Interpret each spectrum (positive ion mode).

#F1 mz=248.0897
LARGE (>30%): 118.0644 [C8H8N+], 132.0799 [C9H10N+], 144.0796 [C10H10N+], 146.0597 [C9H8NO+], 159.0912, 170.0596 [C11H8NO+ (loss of H7NaO3)], 188.0688 [C9H11NNaO2+ (loss of C2H4O2)], 228.0652, 246.0773 | MEDIUM (5-30%): 130.0635, 134.0578 [C6H9NNaO+], 143.0728 [C10H9N+•], 184.0759, 200.0739
Result: Ion formula probably C11H15NNaO4+. This scan alone may not settle the call. Eluted at 2.9 min.

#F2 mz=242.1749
LARGE (>30%): 79.0546 [C6H7+], 81.0697 [C6H9+], 109.0644 [C7H9O+] | MEDIUM (5-30%): 82.0739, 95.0502, 97.0651 [C6H9O+], 105.0441, 105.0666, 109.0949, 110.0666, 120.0805 [C8H10N+], 123.0791, 126.0920 [C7H12NO+], 180.1014 [C10H14NO2+ (loss of C3H10O)]
Result: Tentatively CC=CC=C(C)C(=O)NC(CO)C(C)(O)CC or a related isomer (C13H23NO3, [M+H]+). Eluted at 3.1 min.
Structure candidates for C13H23NO3 [M+H]+, most likely first: 0.43 CC=CC=C(C)C(=O)NC(CO)C(C)(O)CC; 0.57 other

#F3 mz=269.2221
LARGE (>30%): 208.1696 [C13H22NO+ (loss of C2H7NO)] | MEDIUM (5-30%): 79.0539 [C6H7+], 81.0702 [C6H9+], 109.0641 [C7H9O+], 123.0800, 209.1726 | SMALL (<5%): 111.0457, 139.0378
Result: Ion formula probably C15H29N2O2+. Eluted at 3.2 min.

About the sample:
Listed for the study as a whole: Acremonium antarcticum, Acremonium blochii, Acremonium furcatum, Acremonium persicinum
Acquired on: impact HD
Preparation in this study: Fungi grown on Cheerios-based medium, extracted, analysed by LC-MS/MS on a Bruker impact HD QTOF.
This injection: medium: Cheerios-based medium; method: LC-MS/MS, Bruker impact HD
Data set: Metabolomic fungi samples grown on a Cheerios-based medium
